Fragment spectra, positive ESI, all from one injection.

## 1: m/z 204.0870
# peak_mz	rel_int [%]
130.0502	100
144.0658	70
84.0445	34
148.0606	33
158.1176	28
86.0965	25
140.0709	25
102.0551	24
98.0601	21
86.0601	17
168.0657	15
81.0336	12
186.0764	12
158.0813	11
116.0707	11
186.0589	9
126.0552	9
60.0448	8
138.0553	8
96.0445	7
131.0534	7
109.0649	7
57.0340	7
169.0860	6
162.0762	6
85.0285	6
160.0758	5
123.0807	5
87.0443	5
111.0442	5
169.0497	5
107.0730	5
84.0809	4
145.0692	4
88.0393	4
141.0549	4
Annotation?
Tentatively 2-(propanoylamino)pentanedioic acid, CCC(=O)NC(CCC(=O)O)C(=O)O or a related isomer (C8H13NO5, [M+H]+). Likely class: Carboxylic acids and derivatives. Retention time: 27 s.
Peak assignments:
  m/z 57.0340 C3H5O+ (C5H9NO4 lost)
  m/z 60.0448 C2H6NO+ (C6H8O4 lost)
  m/z 81.0336 C5H5O+ (C3H9NO4 lost)
  m/z 84.0445 C4H6NO+ (C4H8O4 lost)
  m/z 84.0809 C5H10N+ (C3H4O5 lost)
  m/z 85.0285 C4H5O2+ (C4H9NO3 lost)
  m/z 86.0601 C4H8NO+ (C4H6O4 lost)
  m/z 86.0965 C5H12N+ (C3H2O5 lost)
  m/z 87.0443 C4H7O2+ (C4H7NO3 lost)
  m/z 96.0445 C5H6NO+ (C3H8O4 lost)
  m/z 98.0601 C5H8NO+ (C3H6O4 lost)
  m/z 102.0551 C4H8NO2+ (C4H6O3 lost)
  m/z 109.0649 C7H9O+ (CH5NO4 lost)
  m/z 111.0442 C6H7O2+ (C2H7NO3 lost)
  m/z 116.0707 C5H10NO2+ (C3H4O3 lost)
  m/z 126.0552 C6H8NO2+ (C2H6O3 lost)
  m/z 130.0502 C5H8NO3+ (C3H6O2 lost)
  m/z 138.0553 C7H8NO2+ (CH6O3 lost)
  m/z 140.0709 C7H10NO2+ (CH2O2 + H2O lost)
  m/z 144.0658 C6H10NO3+ (C2H4O2 lost)
  m/z 148.0606 C5H10NO4+ (C3H4O lost)
  m/z 158.0813 C7H12NO3+ (CH2O2 lost)
  m/z 162.0762 C6H12NO4+ (C2H2O lost)
  m/z 168.0657 C8H10NO3+ (2 H2O lost)
  m/z 169.0497 C8H9O4+ (H2O + NH3 lost)
  m/z 186.0764 C8H12NO4+ (H2O lost)
Chance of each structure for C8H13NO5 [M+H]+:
  2-(propanoylamino)pentanedioic acid, CCC(=O)NC(CCC(=O)O)C(=O)O (0.41)
  something else (0.59)

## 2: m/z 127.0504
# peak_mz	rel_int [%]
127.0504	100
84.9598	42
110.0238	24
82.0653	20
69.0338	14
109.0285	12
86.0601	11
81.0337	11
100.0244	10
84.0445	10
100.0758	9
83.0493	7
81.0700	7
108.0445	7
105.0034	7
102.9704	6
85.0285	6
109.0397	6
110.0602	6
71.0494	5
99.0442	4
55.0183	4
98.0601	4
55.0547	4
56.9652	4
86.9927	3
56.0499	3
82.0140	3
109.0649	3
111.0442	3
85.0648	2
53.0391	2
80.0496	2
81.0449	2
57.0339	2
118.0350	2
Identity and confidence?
C5H7N2O2+; most likely C5H6N2O2 as [M+H]+. No structure assigned. Retention time: 26 s.

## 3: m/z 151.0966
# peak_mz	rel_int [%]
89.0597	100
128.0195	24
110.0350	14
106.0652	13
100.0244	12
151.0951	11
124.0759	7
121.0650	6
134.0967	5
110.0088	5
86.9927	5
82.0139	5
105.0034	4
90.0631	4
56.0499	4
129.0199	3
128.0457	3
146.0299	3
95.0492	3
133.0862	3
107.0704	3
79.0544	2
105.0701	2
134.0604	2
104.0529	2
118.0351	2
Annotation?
Likely Triethylene glycol, OCCOCCOCCO (C6H14O4, [M+H]+). Likely class: Organooxygen compounds. Retention time: 24 s.
Peak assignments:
  m/z 89.0597 C4H9O2+ (piece *CCOCCO)
  m/z 151.0951 C6H15O4+ precursor
Chance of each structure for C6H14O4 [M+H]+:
  Triethylene glycol, OCCOCCOCCO (0.76)
  something else (0.24)

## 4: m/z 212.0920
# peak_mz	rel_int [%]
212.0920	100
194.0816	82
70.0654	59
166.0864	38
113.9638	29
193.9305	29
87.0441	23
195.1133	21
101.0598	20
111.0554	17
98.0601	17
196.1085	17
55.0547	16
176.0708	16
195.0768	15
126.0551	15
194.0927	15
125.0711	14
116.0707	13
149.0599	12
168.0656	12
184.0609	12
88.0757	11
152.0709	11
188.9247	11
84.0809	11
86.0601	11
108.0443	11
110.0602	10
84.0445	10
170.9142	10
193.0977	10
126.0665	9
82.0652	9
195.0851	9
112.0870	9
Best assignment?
C10H14NO4+; most likely C10H13NO4 as [M+H]+. No structure assigned. Retention time: 22 s.
Peak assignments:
  m/z 55.0547 C4H7+ (C6H7NO4 lost)
  m/z 70.0654 C4H8N+ (C6H6O4 lost)
  m/z 82.0652 C5H8N+ (C5H6O4 lost)
  m/z 84.0445 C4H6NO+ (C6H8O3 lost)
  m/z 84.0809 C5H10N+ (C5H4O4 lost)
  m/z 86.0601 C4H8NO+ (C6H6O3 lost)
  m/z 87.0441 C4H7O2+ (C6H7NO2 lost)
  m/z 88.0757 C4H10NO+ (C6H4O3 lost)
  m/z 98.0601 C5H8NO+ (C5H6O3 lost)
  m/z 101.0598 C5H9O2+ (C5H5NO2 lost)
  m/z 108.0443 C6H6NO+ (C4H8O3 lost)
  m/z 110.0602 C6H8NO+ (C4H6O3 lost)
  m/z 116.0707 C5H10NO2+ (C5H4O2 lost)
  m/z 126.0551 C6H8NO2+ (C4H6O2 lost)
  m/z 149.0599 C9H9O2+ (CH5NO2 lost)
  m/z 152.0709 C8H10NO2+ (C2H4O2 lost)
  m/z 166.0864 C9H12NO2+ (CH2O2 lost)
  m/z 168.0656 C8H10NO3+ (C2H4O lost)
  m/z 176.0708 C10H10NO2+ (2 H2O lost)
  m/z 184.0609 C8H10NO4+ (C2H4 lost)
  m/z 194.0816 C10H12NO3+ (H2O lost)
  m/z 212.0920 C10H14NO4+ precursor

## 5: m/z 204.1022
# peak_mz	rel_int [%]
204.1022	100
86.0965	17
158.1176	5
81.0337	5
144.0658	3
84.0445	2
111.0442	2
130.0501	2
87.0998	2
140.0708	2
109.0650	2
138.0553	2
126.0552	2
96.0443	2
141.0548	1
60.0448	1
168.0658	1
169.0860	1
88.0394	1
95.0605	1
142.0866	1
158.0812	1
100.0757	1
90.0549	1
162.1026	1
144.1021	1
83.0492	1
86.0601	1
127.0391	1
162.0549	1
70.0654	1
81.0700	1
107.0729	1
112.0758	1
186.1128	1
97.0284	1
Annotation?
Tentative composition C12H14NO2+. A better scan would help confirm this. Retention time: 25 s.

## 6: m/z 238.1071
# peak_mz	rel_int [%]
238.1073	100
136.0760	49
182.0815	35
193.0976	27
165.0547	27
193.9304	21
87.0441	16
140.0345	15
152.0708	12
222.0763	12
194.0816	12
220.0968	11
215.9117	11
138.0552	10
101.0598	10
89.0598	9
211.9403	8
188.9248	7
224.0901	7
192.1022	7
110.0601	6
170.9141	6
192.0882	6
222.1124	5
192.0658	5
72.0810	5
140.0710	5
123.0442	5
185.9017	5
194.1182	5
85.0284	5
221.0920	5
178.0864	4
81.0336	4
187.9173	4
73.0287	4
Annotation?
Likely 3-(4-hydroxyphenyl)-2-(propanoylamino)propanoic acid, CCC(=O)NC(Cc1ccc(O)cc1)C(=O)O or a close isomer (C12H15NO4, [M+H]+). Likely class: Carboxylic acids and derivatives. Retention time: 26 s.
Peak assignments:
  m/z 72.0810 C4H10N+ (C8H6O4 lost)
  m/z 73.0287 C3H5O2+ (C9H11NO2 lost)
  m/z 81.0336 C5H5O+ (C7H11NO3 lost)
  m/z 85.0284 C4H5O2+ (C8H11NO2 lost)
  m/z 87.0441 C4H7O2+ (C8H9NO2 lost)
  m/z 89.0598 C4H9O2+ (C8H7NO2 lost)
  m/z 101.0598 C5H9O2+ (C7H7NO2 lost)
  m/z 110.0601 C6H8NO+ (C6H8O3 lost)
  m/z 123.0442 C7H7O2+ (C5H9NO2 lost)
  m/z 136.0760 C8H10NO+ (C4H6O3 lost)
  m/z 138.0552 C7H8NO2+ (C5H8O2 lost)
  m/z 140.0345 C6H6NO3+ (C6H10O lost)
  m/z 140.0710 C7H10NO2+ (C5H6O2 lost)
  m/z 152.0708 C8H10NO2+ (C4H6O2 lost)
  m/z 165.0547 C9H9O3+ (C3H7NO lost)
  m/z 178.0864 C10H12NO2+ (C2H4O2 lost)
  m/z 182.0815 C9H12NO3+ (C3H4O lost)
  m/z 192.0658 C10H10NO3+ (C2H6O lost)
  m/z 192.1022 C11H14NO2+ (CH2O2 lost)
  m/z 194.0816 C10H12NO3+ (C2H4O lost)
  m/z 194.1182 C11H16NO2+ (CO2 lost)
  m/z 220.0968 C12H14NO3+ (H2O lost)
  m/z 222.0763 C11H12NO4+ (CH4 lost)
  m/z 238.1073 C12H16NO4+ precursor
Chance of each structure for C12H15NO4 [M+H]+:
  3-(4-hydroxyphenyl)-2-(propanoylamino)propanoic acid, CCC(=O)NC(Cc1ccc(O)cc1)C(=O)O (0.49)
  something else (0.51)

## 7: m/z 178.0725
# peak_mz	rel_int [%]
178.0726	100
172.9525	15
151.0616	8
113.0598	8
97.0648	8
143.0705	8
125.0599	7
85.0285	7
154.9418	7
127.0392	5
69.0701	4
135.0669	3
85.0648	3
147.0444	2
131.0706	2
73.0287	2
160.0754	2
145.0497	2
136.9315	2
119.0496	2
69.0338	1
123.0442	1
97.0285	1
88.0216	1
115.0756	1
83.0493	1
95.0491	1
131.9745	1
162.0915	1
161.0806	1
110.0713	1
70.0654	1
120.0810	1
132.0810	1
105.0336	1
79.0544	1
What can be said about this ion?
Losses from the precursor: HCN to 151.0616, HNCO to 135.0669. By mass alone: 151.0616 C6H7N4O+, 145.0497 C6H9O4+, 135.0669 C6H7N4+, 132.0810 C9H10N+, 131.0706 C6H11O3+, 125.0599 C7H9O2+, 123.0442 C7H7O2+, 120.0810 C8H10N+, 115.0756 C6H11O2+, 113.0598 C6H9O2+, 110.0713 C5H8N3+, 97.0648 C6H9O+, 85.0648 C5H9O+, 85.0285 C4H5O2+, 83.0493 C5H7O+, 73.0287 C3H5O2+, 70.0654 C4H8N+, 69.0701 C5H9+, 69.0338 C4H5O+. Retention time: 27 s.

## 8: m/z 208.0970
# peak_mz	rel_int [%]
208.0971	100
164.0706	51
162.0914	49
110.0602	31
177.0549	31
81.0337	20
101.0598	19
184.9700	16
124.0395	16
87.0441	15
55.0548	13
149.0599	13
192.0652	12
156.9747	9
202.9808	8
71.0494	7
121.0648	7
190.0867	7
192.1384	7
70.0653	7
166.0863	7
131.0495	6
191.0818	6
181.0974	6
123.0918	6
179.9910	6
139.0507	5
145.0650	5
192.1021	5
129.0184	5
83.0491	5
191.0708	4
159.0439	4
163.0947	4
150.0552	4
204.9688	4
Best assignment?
Ion formula C11H14NO3+; adduct and structure open. A better scan would help confirm this. Retention time: 26 s.
Peak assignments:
  m/z 55.0548 C4H7+ (C7H7NO3 lost)
  m/z 70.0653 C4H8N+ (C7H6O3 lost)
  m/z 71.0494 C4H7O+ (C7H7NO2 lost)
  m/z 81.0337 C5H5O+ (C6H9NO2 lost)
  m/z 83.0491 C5H7O+ (C6H7NO2 lost)
  m/z 87.0441 C4H7O2+ (C7H7NO lost)
  m/z 101.0598 C5H9O2+ (C6H5NO lost)
  m/z 110.0602 C6H8NO+ (C5H6O2 lost)
  m/z 121.0648 C8H9O+ (C3H5NO2 lost)
  m/z 124.0395 C6H6NO2+ (C5H8O lost)
  m/z 131.0495 C9H7O+ (C2H7NO2 lost)
  m/z 145.0650 C10H9O+ (CH5NO2 lost)
  m/z 149.0599 C9H9O2+ (C2H5NO lost)
  m/z 150.0552 C8H8NO2+ (C3H6O lost)
  m/z 159.0439 C10H7O2+ (CH7NO lost)
  m/z 162.0914 C10H12NO+ (CH2O2 lost)
  m/z 164.0706 C9H10NO2+ (C2H4O lost)
  m/z 166.0863 C9H12NO2+ (C2H2O lost)
  m/z 177.0549 C10H9O3+ (CH5N lost)
  m/z 190.0867 C11H12NO2+ (H2O lost)
  m/z 191.0708 C11H11O3+ (NH3 lost)
  m/z 192.0652 C10H10NO3+ (CH4 lost)
  m/z 208.0971 C11H14NO3+ precursor
Chance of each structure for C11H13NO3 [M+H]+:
  N-acetylphenylalanine, CC(=O)NC(Cc1ccccc1)C(=O)O (0.15)
  N-(2-hydroxyphenyl)-4-oxopentanamide, CC(=O)CCC(=O)Nc1ccccc1O (0.09)
  N-(4-hydroxyphenyl)-4-oxopentanamide, CC(=O)CCC(=O)Nc1ccc(O)cc1 (0.05)
  something else (0.71)

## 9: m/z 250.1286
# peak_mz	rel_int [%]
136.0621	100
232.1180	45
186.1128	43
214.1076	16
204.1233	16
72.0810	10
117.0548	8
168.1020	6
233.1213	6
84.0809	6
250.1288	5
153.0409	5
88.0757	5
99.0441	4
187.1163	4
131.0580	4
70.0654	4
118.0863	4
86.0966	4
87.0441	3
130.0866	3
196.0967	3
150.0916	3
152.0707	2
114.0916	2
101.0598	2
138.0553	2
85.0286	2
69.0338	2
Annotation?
C10H20NO6+; most likely C10H19NO6 as [M+H]+. No structure assigned. Likely class: Carboxylic acids and derivatives. Retention time: 21 s.
Peak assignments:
  m/z 72.0810 C4H10N+ (C6H10O6 lost)
  m/z 84.0809 C5H10N+ (C5H10O6 lost)
  m/z 88.0757 C4H10NO+ (C6H10O5 lost)
  m/z 99.0441 C5H7O2+ (C5H13NO4 lost)
  m/z 117.0548 C5H9O3+ (C5H11NO3 lost)
  m/z 168.1020 C9H14NO2+ (CH6O4 lost)
  m/z 186.1128 C9H16NO3+ (CH2O2 + H2O lost)
  m/z 204.1233 C9H18NO4+ (CH2O2 lost)
  m/z 214.1076 C10H16NO4+ (2 H2O lost)
  m/z 232.1180 C10H18NO5+ (H2O lost)
  m/z 250.1288 C10H20NO6+ precursor
Chance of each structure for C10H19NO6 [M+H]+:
  CC(C)C(NCC(=O)C(O)C(O)CO)C(=O)O (0.20)
  CC(C)C(NCC1(O)OCC(O)C1O)C(=O)O (in silico) (0.06)
  something else (0.74)

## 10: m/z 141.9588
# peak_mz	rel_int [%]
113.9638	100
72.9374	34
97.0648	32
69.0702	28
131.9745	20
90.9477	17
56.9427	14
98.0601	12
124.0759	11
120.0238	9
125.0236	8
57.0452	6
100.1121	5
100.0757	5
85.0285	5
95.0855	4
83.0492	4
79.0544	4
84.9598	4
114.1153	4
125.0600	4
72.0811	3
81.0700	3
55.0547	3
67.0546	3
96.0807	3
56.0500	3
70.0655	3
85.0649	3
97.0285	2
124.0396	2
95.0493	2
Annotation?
Likely inorganic or metal-containing ion. Retention time: 25 s.

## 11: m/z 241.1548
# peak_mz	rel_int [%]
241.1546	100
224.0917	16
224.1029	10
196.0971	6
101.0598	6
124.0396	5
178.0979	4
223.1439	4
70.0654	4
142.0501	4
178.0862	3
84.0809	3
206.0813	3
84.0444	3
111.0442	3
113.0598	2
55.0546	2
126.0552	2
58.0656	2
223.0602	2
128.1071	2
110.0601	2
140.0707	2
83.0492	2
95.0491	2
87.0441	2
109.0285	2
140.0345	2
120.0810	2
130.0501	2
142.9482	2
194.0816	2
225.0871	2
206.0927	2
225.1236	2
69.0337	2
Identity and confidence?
Tentative composition C12H21N2O3+. A better scan would help confirm this. Retention time: 25 s.
Peak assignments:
  m/z 55.0546 C4H7+ (C8H14N2O3 lost)
  m/z 58.0656 C3H8N+ (C9H13NO3 lost)
  m/z 69.0337 C4H5O+ (C8H16N2O2 lost)
  m/z 70.0654 C4H8N+ (C8H13NO3 lost)
  m/z 83.0492 C5H7O+ (C7H14N2O2 lost)
  m/z 84.0444 C4H6NO+ (C8H15NO2 lost)
  m/z 84.0809 C5H10N+ (C7H11NO3 lost)
  m/z 87.0441 C4H7O2+ (C8H14N2O lost)
  m/z 95.0491 C6H7O+ (C6H14N2O2 lost)
  m/z 101.0598 C5H9O2+ (C7H12N2O lost)
  m/z 109.0285 C6H5O2+ (C6H16N2O lost)
  m/z 110.0601 C6H8NO+ (C6H13NO2 lost)
  m/z 111.0442 C6H7O2+ (C6H14N2O lost)
  m/z 113.0598 C6H9O2+ (C6H12N2O lost)
  m/z 120.0810 C8H10N+ (C4H11NO3 lost)
  m/z 124.0396 C6H6NO2+ (C6H15NO lost)
  m/z 126.0552 C6H8NO2+ (C6H13NO lost)
  m/z 128.1071 C7H14NO+ (C5H7NO2 lost)
  m/z 130.0501 C5H8NO3+ (C7H13N lost)
  m/z 140.0345 C6H6NO3+ (C6H15N lost)
  m/z 140.0707 C7H10NO2+ (C5H11NO lost)
  m/z 142.0501 C6H8NO3+ (C6H13N lost)
  m/z 178.0862 C10H12NO2+ (C2H9NO lost)
  m/z 196.0971 C10H14NO3+ (C2H7N lost)
  m/z 223.1439 C12H19N2O2+ (H2O lost)
  m/z 225.1236 C11H17N2O3+ (CH4 lost)
  m/z 241.1546 C12H21N2O3+ precursor

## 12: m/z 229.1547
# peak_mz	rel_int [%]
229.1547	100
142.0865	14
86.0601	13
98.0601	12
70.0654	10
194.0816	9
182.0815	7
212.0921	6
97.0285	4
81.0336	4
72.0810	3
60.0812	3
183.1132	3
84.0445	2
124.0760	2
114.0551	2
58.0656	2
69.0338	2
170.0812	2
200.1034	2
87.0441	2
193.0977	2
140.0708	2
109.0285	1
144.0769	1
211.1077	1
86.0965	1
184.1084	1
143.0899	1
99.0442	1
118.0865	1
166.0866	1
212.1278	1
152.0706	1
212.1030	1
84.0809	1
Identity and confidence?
Tentative composition C11H21N2O3+. Retention time: 23 s.
Peak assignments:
  m/z 58.0656 C3H8N+ (C8H13NO3 lost)
  m/z 60.0812 C3H10N+ (C8H11NO3 lost)
  m/z 69.0338 C4H5O+ (C7H16N2O2 lost)
  m/z 70.0654 C4H8N+ (C7H13NO3 lost)
  m/z 72.0810 C4H10N+ (C7H11NO3 lost)
  m/z 81.0336 C5H5O+ (C6H16N2O2 lost)
  m/z 84.0445 C4H6NO+ (C7H15NO2 lost)
  m/z 84.0809 C5H10N+ (C6H11NO3 lost)
  m/z 86.0601 C4H8NO+ (C7H13NO2 lost)
  m/z 86.0965 C5H12N+ (C6H9NO3 lost)
  m/z 87.0441 C4H7O2+ (C7H14N2O lost)
  m/z 97.0285 C5H5O2+ (C6H16N2O lost)
  m/z 98.0601 C5H8NO+ (C6H13NO2 lost)
  m/z 99.0442 C5H7O2+ (C6H14N2O lost)
  m/z 109.0285 C6H5O2+ (C5H16N2O lost)
  m/z 114.0551 C5H8NO2+ (C6H13NO lost)
  m/z 118.0865 C5H12NO2+ (C6H9NO lost)
  m/z 124.0760 C7H10NO+ (C4H11NO2 lost)
  m/z 140.0708 C7H10NO2+ (C4H11NO lost)
  m/z 142.0865 C7H12NO2+ (C4H9NO lost)
  m/z 152.0706 C8H10NO2+ (C3H11NO lost)
  m/z 166.0866 C9H12NO2+ (C2H9NO lost)
  m/z 170.0812 C8H12NO3+ (C3H9N lost)
  m/z 183.1132 C9H15N2O2+ (C2H6O lost)
  m/z 212.1278 C11H18NO3+ (NH3 lost)
  m/z 229.1547 C11H21N2O3+ precursor

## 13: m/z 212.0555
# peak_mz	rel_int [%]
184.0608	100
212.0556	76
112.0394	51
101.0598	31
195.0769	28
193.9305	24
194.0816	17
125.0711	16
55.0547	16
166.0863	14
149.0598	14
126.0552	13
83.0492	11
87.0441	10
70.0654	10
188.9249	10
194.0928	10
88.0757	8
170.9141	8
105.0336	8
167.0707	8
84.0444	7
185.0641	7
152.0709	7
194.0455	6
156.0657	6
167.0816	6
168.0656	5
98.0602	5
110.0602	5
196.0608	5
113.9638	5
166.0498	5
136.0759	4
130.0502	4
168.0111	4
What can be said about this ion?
Tentative composition C9H10NO5+. The call may need more than this one scan. Retention time: 27 s.
Peak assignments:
  m/z 55.0547 C4H7+ (C5H3NO5 lost)
  m/z 83.0492 C5H7O+ (C4H3NO4 lost)
  m/z 84.0444 C4H6NO+ (C5H4O4 lost)
  m/z 87.0441 C4H7O2+ (C5H3NO3 lost)
  m/z 98.0602 C5H8NO+ (C4H2O4 lost)
  m/z 105.0336 C7H5O+ (C2H5NO4 lost)
  m/z 110.0602 C6H8NO+ (C3H2O4 lost)
  m/z 112.0394 C5H6NO2+ (C4H4O3 lost)
  m/z 126.0552 C6H8NO2+ (C3H2O3 lost)
  m/z 156.0657 C7H10NO3+ (C2O2 lost)
  m/z 166.0498 C8H8NO3+ (CH2O2 lost)
  m/z 168.0656 C8H10NO3+ (CO2 lost)
  m/z 184.0608 C8H10NO4+ (CO lost)
  m/z 194.0455 C9H8NO4+ (H2O lost)
  m/z 212.0556 C9H10NO5+ precursor
Chance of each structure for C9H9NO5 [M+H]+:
  DIMBOA, COc1ccc2c(c1)OC(O)C(=O)N2O (0.22)
  something else (0.78)

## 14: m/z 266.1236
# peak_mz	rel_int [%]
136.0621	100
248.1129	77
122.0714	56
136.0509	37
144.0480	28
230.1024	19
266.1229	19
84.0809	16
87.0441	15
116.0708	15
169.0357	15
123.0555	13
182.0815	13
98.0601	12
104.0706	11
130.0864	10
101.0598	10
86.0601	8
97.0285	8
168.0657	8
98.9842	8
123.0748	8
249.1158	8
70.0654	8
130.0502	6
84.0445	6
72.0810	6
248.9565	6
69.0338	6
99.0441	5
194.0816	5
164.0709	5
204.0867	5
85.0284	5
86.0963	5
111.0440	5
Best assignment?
Ion formula C10H20NO7+; adduct and structure open. A better scan would help confirm this. Retention time: 19 s.

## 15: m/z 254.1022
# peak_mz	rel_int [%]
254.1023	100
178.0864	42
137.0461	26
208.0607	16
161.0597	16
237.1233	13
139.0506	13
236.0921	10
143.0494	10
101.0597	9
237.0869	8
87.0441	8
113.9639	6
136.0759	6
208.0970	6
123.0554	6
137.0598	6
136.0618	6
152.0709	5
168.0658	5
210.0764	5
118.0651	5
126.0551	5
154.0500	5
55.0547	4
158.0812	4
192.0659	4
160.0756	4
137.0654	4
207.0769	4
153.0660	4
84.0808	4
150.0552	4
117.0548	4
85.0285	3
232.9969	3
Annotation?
Tentative composition C12H16NO5+. Retention time: 23 s.
Peak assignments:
  m/z 55.0547 C4H7+ (C8H9NO5 lost)
  m/z 84.0808 C5H10N+ (C7H6O5 lost)
  m/z 85.0285 C4H5O2+ (C8H11NO3 lost)
  m/z 87.0441 C4H7O2+ (C8H9NO3 lost)
  m/z 101.0597 C5H9O2+ (C7H7NO3 lost)
  m/z 117.0548 C5H9O3+ (C7H7NO2 lost)
  m/z 118.0651 C8H8N+ (C4H8O5 lost)
  m/z 126.0551 C6H8NO2+ (C6H8O3 lost)
  m/z 136.0759 C8H10NO+ (C4H6O4 lost)
  m/z 137.0598 C8H9O2+ (C4H7NO3 lost)
  m/z 143.0494 C10H7O+ (C2H9NO4 lost)
  m/z 150.0552 C8H8NO2+ (C4H8O3 lost)
  m/z 152.0709 C8H10NO2+ (C4H6O3 lost)
  m/z 154.0500 C7H8NO3+ (C5H8O2 lost)
  m/z 158.0812 C7H12NO3+ (C5H4O2 lost)
  m/z 160.0756 C10H10NO+ (C2H6O4 lost)
  m/z 161.0597 C10H9O2+ (C2H7NO3 lost)
  m/z 168.0658 C8H10NO3+ (C4H6O2 lost)
  m/z 178.0864 C10H12NO2+ (C2H4O3 lost)
  m/z 192.0659 C10H10NO3+ (C2H6O2 lost)
  m/z 208.0607 C10H10NO4+ (C2H6O lost)
  m/z 208.0970 C11H14NO3+ (CH2O2 lost)
  m/z 210.0764 C10H12NO4+ (C2H4O lost)
  m/z 236.0921 C12H14NO4+ (H2O lost)
  m/z 254.1023 C12H16NO5+ precursor

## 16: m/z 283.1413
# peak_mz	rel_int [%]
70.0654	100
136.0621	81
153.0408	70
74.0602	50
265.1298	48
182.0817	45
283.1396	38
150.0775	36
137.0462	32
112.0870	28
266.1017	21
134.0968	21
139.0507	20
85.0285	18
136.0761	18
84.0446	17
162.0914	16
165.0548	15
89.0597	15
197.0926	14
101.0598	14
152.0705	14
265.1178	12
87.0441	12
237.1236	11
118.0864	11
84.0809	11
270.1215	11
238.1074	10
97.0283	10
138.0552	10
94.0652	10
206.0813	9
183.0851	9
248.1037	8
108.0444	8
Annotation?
Tentative composition C12H19N4O4+. A better scan would help confirm this. Retention time: 27 s.
Peak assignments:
  m/z 70.0654 C4H8N+
  m/z 74.0602 C3H8NO+
  m/z 84.0446 C4H6NO+ (C8H13N3O3 lost)
  m/z 84.0809 C5H10N+ (C7H9N3O4 lost)
  m/z 85.0285 C4H5O2+ (C8H14N4O2 lost)
  m/z 87.0441 C4H7O2+ (C8H12N4O2 lost)
  m/z 89.0597 C4H9O2+ (C8H10N4O2 lost)
  m/z 94.0652 C6H8N+ (C6H11N3O4 lost)
  m/z 97.0283 C5H5O2+ (C7H14N4O2 lost)
  m/z 101.0598 C5H9O2+ (C7H10N4O2 lost)
  m/z 108.0444 C6H6NO+ (C6H13N3O3 lost)
  m/z 112.0870 C5H10N3+ (C7H9NO4 lost)
  m/z 118.0864 C5H12NO2+ (C7H7N3O2 lost)
  m/z 134.0968 C9H12N+ (C3H7N3O4 lost)
  m/z 136.0761 C8H10NO+ (C4H9N3O3 lost)
  m/z 137.0462 C5H5N4O+ (C7H14O3 lost)
  m/z 138.0552 C7H8NO2+ (C5H11N3O2 lost)
  m/z 139.0507 C6H7N2O2+ (C6H12N2O2 lost)
  m/z 152.0705 C8H10NO2+ (C4H9N3O2 lost)
  m/z 153.0408 C5H5N4O2+ (C7H14O2 lost)
  m/z 162.0914 C10H12NO+ (C2H7N3O3 lost)
  m/z 165.0548 C9H9O3+ (C3H10N4O lost)
  m/z 182.0817 C9H12NO3+ (C3H7N3O lost)
  m/z 197.0926 C9H13N2O3+ (C3H6N2O lost)
  m/z 206.0813 C11H12NO3+ (CH7N3O lost)
  m/z 248.1037 C12H14N3O3+ (H2O + NH3 lost)
  m/z 265.1298 C12H17N4O3+ (H2O lost)
  m/z 283.1396 C12H19N4O4+ precursor
Chance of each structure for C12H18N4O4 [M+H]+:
  N=C(N)NCCCC(C(=O)O)n1c(C=O)ccc1CO (in silico) (0.07)
  NC(N)=NCCCC(N=Cc1ccc(CO)o1)C(=O)O (0.05)
  something else (0.88)
